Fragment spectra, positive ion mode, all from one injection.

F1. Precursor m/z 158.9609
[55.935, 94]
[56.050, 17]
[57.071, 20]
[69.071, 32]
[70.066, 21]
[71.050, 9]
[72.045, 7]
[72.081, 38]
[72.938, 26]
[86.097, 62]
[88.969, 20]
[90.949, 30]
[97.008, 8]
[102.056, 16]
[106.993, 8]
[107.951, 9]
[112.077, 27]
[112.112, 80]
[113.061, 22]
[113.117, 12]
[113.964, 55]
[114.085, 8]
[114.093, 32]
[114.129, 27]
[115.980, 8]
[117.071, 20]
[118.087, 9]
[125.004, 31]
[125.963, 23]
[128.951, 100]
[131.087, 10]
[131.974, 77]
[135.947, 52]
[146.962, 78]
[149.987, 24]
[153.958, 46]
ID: Likely iron adduct ion: FeC3H5NO3+. Confidence 0.97. RT = 4.7 min

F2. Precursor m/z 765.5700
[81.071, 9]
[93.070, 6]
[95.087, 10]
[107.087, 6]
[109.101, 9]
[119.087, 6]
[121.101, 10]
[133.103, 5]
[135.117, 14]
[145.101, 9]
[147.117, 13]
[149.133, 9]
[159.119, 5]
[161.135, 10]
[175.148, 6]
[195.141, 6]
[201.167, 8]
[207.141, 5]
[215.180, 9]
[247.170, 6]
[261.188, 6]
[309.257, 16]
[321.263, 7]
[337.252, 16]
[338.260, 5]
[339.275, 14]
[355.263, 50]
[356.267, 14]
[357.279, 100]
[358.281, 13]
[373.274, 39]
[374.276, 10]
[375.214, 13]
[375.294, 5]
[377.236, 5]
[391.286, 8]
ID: [M+H]+ of C48H76O7; a weak lead is CC(CCC(=O)OC1CCC2(C)C(C1)CC(O)C1C2CCC2(C)C(C(C)CCC(=O)O)CCC12)C1CCC2C3C(=O)CC4CC(O)CCC4(C)C3CCC12C or something close to it. Likely class: Steroids and steroid derivatives. This scan alone may not settle the call. Confidence 0.51. RT = 4.8 min.
Structure candidates, most likely first: 22% CC(CCC(=O)OC1CCC2(C)C(C1)CC(O)C1C2CCC2(C)C(C(C)CCC(=O)O)CCC12)C1CCC2C3C(=O)CC4CC(O)CCC4(C)C3CCC12C as [M+H]+ | 7% CC(CCC(=O)O)C1CCC2C3C(O)CC4CC(OC(=O)CCC(C)C5CCC6C7C(O)CC8CC(O)CCC8(C)C7CC(O)C56C)CCC4(C)C3CCC12C as [M+H-H2O]+ | 4% CC(CCC(=O)OC1CCC2(C)C(CCC3C2CC(O)C2(C)C(C(C)CCC(=O)O)CCC32)C1)C1CCC2C3CCC4CC(O)CCC4(C)C3CC(=O)C12C as [M+H]+ | 67% not listed
Fragment ions: 391.286 = C24H39O4+ | 373.274 = C24H37O3+ | 357.279 = C24H37O2+ | 355.263 = C24H35O2+ | 337.252 = C24H33O+ | 321.263 = C17H37O5+ | 309.257 = C23H33+ | 247.170 = C16H23O2+ | 215.180 = C16H23+ | 175.148 = C13H19+ | 149.133 = C11H17+ | 147.117 = C11H15+ | 145.101 = C11H13+ | 135.117 = C10H15+ | 121.101 = C9H13+ | 109.101 = C8H13+ | 95.087 = C7H11+ | 93.070 = C7H9+ | 81.071 = C6H9+

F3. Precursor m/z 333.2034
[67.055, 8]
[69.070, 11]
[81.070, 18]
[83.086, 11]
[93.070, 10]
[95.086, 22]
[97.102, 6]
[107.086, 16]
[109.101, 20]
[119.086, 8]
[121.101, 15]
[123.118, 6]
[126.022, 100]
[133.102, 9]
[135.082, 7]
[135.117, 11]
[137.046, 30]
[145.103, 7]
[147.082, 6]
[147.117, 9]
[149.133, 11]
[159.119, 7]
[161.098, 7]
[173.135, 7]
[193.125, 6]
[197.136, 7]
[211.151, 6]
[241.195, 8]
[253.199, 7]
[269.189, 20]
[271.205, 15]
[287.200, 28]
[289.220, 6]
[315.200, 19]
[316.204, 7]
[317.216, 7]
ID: Likely formula C20H28O4 ([M+H]+, ion C20H29O4+). Confidence 0.71. RT = 4.7 min.
Fragment ions: 287.200 = C19H27O2+ (loss of CH2O2) | 271.205 = C19H27O+ (loss of CH2O3) | 269.189 = C19H25O+ (loss of CH2O2 + H2O) | 241.195 = C18H25+ (loss of C2H4O4) | 149.133 = C11H17+ | 147.117 = C11H15+ | 135.117 = C10H15+ | 133.102 = C10H13+ | 121.101 = C9H13+ | 119.086 = C9H11+ | 109.101 = C8H13+ | 107.086 = C8H11+ | 97.102 = C7H13+ | 95.086 = C7H11+ | 93.070 = C7H9+ | 83.086 = C6H11+ | 81.070 = C6H9+ | 69.070 = C5H9+ | 67.055 = C5H7+

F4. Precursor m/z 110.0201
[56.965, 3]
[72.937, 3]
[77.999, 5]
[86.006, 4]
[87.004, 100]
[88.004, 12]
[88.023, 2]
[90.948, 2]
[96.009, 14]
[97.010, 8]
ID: Likely magnesium adduct ion: MgC2H4N3O+. This scan alone may not settle the call. Confidence 0.89. RT = 4.8 min

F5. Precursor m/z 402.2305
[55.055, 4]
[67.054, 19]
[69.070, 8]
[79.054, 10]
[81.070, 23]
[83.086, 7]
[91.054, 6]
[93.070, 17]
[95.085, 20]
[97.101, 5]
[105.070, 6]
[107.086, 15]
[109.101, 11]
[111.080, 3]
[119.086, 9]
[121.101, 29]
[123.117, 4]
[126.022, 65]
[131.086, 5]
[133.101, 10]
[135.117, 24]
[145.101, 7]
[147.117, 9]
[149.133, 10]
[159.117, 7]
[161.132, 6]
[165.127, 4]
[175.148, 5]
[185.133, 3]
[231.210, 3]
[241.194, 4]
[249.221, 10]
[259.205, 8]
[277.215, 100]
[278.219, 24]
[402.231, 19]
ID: Tentatively the lipid FA 18:3;O amide of taurine (C20H35NO5S, [M+H]+). Confidence 0.62. RT = 4.7 min.
Fragment ions: 402.231 = C20H36NO5S+ (precursor) | 277.215 = C18H29O2+ | 259.205 = C18H27O+ | 249.221 = C17H29O+ | 241.194 = C18H25+ | 175.148 = C13H19+ | 161.132 = C12H17+ | 159.117 = C12H15+ | 149.133 = C11H17+ | 147.117 = C11H15+ | 145.101 = C11H13+ | 135.117 = C10H15+ | 133.101 = C10H13+ | 131.086 = C10H11+ | 126.022 = C2H8NO3S+ | 121.101 = C9H13+ | 119.086 = C9H11+ | 109.101 = C8H13+ | 107.086 = C8H11+ | 105.070 = C8H9+ | 97.101 = C7H13+ | 95.085 = C7H11+ | 93.070 = C7H9+ | 91.054 = C7H7+ | 83.086 = C6H11+ | 81.070 = C6H9+ | 79.054 = C6H7+ | 69.070 = C5H9+ | 67.054 = C5H7+

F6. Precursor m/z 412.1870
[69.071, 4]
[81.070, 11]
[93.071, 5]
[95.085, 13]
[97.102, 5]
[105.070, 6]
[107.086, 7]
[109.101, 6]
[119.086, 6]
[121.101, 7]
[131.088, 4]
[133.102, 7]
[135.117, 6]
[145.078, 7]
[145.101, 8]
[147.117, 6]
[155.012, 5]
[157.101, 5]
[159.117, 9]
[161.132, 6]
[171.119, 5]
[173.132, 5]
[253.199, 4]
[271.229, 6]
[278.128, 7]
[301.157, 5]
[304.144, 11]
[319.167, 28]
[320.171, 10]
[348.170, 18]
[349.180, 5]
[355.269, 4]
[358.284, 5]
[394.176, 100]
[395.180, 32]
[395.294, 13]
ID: Ion formula probably C22H26N3O5+. This scan alone may not settle the call. Confidence 0.76. RT = 4.7 min.
Fragment ions: 394.176 = C22H24N3O4+ (loss of H2O) | 348.170 = C21H22N3O2+ (loss of CH2O2 + H2O) | 319.167 = C20H21N3O+• | 304.144 = C19H18N3O+ | 278.128 = C17H16N3O+ | 173.132 = C13H17+ | 161.132 = C12H17+ | 159.117 = C12H15+ | 157.101 = C12H13+ | 147.117 = C11H15+ | 145.101 = C11H13+ | 135.117 = C10H15+ | 133.102 = C10H13+ | 121.101 = C9H13+ | 119.086 = C9H11+ | 109.101 = C8H13+ | 107.086 = C8H11+ | 105.070 = C8H9+ | 95.085 = C7H11+ | 93.071 = C7H9+ | 81.070 = C6H9+

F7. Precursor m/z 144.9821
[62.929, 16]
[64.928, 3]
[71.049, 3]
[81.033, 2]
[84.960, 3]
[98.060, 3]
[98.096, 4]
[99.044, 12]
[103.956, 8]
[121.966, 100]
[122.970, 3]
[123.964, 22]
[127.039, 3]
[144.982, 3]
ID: Likely inorganic or metal-containing ion. Confidence 0.80. RT = 4.8 min

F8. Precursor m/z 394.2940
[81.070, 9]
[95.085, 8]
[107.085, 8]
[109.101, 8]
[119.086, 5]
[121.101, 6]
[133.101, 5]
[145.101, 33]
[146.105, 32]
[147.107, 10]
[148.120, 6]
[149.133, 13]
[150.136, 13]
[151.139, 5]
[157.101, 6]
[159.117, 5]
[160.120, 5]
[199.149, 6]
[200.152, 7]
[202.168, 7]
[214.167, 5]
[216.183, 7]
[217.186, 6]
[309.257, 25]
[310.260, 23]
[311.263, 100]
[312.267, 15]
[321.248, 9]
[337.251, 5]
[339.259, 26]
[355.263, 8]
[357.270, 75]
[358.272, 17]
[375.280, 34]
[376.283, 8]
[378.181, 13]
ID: Ion formula C23H40NO4+; adduct and structure open. This scan alone may not settle the call. RT = 4.8 min

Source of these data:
Organism: Mus musculus
MS platform: Q-Exactive
Preparation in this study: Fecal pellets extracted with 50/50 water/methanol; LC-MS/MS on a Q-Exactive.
Treatment: intermittent hypoxia (IHH)
Setting: In chamber
Dose: 8 weeks
Cage: 2
Time: collection 11
Genotype: LDLR knockout
Latitude and longitude as deposited: 32.84 N, 117.26 W
Medium: high-fat diet
Extract: 50/50 water/methanol
Material: feces
Title: Mouse Fecal Metabolites
Keywords: Mouse, Fecal, Feces
